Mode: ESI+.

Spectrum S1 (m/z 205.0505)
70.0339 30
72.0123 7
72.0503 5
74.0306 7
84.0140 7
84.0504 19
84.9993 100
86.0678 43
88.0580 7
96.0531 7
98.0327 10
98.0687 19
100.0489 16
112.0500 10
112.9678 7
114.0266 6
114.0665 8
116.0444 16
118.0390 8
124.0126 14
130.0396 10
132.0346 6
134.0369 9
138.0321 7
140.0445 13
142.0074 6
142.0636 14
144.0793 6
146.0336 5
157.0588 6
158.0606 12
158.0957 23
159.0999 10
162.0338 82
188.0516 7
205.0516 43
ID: Small ions: 112.0500 C4H6N3O+. Elutes at 0.3 min.

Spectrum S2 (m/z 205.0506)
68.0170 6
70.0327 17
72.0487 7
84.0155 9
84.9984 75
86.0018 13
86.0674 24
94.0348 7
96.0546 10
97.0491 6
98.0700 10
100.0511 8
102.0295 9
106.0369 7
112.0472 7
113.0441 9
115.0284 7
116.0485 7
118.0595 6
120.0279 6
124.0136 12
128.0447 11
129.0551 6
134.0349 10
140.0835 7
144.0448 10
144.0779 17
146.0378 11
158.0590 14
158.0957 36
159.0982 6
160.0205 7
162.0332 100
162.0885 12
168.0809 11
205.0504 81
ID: Small ions: 129.0551 C6H9O3+. Elutes at 0.4 min.

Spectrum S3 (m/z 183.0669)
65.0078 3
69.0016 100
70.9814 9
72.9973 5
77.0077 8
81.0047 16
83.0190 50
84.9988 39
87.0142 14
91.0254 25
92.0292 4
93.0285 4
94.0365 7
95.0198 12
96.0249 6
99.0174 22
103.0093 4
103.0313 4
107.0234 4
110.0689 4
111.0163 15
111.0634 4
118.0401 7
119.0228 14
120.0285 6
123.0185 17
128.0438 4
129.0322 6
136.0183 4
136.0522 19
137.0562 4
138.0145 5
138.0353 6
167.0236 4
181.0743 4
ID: Likely inorganic or metal-containing ion. A better scan would help confirm this. Elutes at 0.4 min.

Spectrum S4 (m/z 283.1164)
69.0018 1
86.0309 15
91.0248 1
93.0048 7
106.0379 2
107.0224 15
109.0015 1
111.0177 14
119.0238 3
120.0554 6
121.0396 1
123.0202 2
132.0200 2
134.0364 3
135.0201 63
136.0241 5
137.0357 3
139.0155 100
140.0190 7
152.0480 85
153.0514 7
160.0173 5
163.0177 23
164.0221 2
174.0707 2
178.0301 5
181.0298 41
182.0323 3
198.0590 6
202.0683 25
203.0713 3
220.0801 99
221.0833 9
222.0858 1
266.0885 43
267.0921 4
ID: Neutral losses: NH3 to 266.0885. Small ions: 120.0554 C6H6N3+. Elutes at 0.5 min.

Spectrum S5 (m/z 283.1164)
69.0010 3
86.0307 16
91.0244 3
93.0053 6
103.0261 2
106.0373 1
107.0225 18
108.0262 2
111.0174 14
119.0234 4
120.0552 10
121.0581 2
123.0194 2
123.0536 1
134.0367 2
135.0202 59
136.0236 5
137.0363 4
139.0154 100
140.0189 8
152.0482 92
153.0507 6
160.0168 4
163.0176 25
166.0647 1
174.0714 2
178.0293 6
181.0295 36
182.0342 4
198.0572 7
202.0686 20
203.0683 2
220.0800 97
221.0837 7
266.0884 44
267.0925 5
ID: Neutral losses: NH3 to 266.0884. Small ions: 120.0552 C6H6N3+. Elutes at 0.5 min.

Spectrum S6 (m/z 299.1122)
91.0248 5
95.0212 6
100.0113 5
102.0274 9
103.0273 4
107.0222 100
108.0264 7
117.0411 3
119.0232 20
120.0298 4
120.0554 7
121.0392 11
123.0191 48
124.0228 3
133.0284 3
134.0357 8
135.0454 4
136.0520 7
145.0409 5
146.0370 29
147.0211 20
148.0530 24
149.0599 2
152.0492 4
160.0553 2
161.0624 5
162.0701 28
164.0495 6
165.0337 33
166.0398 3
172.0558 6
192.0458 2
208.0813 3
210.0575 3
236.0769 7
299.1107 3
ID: Small ions: 123.0191 C5H3N2O2+, 120.0554 C6H6N3+. Elutes at 0.5 min.

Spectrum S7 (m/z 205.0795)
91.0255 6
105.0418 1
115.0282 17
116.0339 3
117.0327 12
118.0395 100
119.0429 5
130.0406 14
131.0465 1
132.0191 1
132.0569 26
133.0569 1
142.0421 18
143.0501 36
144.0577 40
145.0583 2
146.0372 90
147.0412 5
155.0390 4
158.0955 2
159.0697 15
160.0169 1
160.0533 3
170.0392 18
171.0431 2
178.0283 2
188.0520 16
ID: Neutral losses: NH3 to 188.0520. Elutes at 0.5 min.

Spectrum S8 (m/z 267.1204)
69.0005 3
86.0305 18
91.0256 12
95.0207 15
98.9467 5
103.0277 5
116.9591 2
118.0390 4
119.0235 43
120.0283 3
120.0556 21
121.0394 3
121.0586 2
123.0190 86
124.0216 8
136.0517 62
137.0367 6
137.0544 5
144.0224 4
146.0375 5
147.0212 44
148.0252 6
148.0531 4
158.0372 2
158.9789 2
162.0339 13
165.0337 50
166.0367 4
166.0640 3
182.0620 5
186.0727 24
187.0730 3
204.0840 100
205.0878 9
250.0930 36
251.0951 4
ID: Neutral losses: NH3 to 250.0930. Small ions: 120.0556 C6H6N3+. Elutes at 0.6 min.

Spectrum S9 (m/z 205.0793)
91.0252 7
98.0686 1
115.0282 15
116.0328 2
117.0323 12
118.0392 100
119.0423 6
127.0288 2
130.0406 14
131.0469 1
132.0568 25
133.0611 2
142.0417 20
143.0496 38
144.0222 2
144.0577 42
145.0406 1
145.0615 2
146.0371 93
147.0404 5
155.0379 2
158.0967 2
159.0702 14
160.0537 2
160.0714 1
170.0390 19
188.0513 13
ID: Neutral losses: NH3 to 188.0513. Elutes at 0.6 min.

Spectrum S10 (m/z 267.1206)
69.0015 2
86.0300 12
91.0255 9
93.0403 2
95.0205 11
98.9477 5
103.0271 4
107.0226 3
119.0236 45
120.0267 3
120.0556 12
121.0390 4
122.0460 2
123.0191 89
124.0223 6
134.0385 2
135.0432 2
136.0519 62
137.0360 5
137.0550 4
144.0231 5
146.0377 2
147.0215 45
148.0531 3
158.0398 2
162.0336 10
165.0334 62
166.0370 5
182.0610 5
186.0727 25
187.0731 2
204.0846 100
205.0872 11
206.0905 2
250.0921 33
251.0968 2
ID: Small ions: 120.0556 C6H6N3+. Elutes at 0.6 min.

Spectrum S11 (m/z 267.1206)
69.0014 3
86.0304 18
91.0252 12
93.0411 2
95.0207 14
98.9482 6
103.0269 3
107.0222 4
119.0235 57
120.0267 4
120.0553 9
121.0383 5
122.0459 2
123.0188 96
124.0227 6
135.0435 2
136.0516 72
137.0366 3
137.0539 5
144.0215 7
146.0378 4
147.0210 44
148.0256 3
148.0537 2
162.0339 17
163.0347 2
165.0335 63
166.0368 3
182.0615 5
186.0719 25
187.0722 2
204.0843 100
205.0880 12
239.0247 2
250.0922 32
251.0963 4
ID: Small ions: 120.0553 C6H6N3+. Elutes at 0.6 min.

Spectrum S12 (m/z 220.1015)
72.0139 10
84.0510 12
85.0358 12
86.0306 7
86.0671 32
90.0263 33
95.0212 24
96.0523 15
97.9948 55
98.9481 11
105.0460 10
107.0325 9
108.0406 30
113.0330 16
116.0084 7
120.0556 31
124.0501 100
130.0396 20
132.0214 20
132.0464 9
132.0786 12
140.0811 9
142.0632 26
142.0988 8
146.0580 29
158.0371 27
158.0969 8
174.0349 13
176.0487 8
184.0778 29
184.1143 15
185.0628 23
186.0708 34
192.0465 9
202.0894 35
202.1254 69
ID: Neutral losses: H2O to 202.0894, H2O + NH3 to 185.0628. Small ions: 158.0969 C11H12N+. Elutes at 0.6 min.

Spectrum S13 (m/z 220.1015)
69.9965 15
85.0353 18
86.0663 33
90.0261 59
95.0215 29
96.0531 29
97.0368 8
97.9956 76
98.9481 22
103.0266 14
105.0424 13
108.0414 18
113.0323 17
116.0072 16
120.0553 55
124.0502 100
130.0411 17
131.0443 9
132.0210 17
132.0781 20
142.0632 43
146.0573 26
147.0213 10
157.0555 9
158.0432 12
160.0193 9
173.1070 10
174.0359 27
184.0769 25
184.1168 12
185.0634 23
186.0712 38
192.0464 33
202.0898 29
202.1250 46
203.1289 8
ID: Neutral losses: H2O to 202.0898, H2O + NH3 to 185.0634. Small ions: 173.1070 C11H13N2+. Elutes at 0.6 min.

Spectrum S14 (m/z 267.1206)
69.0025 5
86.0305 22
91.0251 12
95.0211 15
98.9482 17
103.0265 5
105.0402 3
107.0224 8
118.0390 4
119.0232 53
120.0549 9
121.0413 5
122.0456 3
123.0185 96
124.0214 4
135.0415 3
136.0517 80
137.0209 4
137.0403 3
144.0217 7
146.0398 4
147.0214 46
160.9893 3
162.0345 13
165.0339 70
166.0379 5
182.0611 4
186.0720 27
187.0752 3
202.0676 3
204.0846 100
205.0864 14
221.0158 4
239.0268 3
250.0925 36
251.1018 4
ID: Neutral losses: NH3 to 250.0925. Small ions: 120.0549 C6H6N3+. Elutes at 0.6 min.

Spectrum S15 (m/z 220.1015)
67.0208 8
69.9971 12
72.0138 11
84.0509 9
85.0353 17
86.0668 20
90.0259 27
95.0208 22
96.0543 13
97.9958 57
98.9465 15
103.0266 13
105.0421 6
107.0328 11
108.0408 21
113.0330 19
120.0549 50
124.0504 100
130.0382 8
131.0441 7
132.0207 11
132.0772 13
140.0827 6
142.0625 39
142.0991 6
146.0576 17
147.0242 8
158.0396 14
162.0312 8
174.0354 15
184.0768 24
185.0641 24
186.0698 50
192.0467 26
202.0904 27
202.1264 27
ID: Neutral losses: H2O to 202.0904, H2O + NH3 to 185.0641. Elutes at 0.7 min.

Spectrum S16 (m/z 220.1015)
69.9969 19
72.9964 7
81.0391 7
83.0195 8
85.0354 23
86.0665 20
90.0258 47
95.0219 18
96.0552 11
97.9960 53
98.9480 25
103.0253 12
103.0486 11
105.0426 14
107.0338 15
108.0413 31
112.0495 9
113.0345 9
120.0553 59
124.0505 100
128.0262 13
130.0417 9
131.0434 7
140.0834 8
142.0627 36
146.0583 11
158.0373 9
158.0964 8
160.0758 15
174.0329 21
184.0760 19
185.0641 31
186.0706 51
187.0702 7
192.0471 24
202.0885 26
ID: Neutral losses: H2O + NH3 to 185.0641. Small ions: 158.0964 C11H12N+. Elutes at 0.7 min.

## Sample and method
Sample origin: Craterellus tubaeformis
MS platform: impact HD
Run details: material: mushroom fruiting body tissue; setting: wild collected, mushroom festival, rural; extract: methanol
Data set: Mount Pisgah Mushrooms 2019 Samples
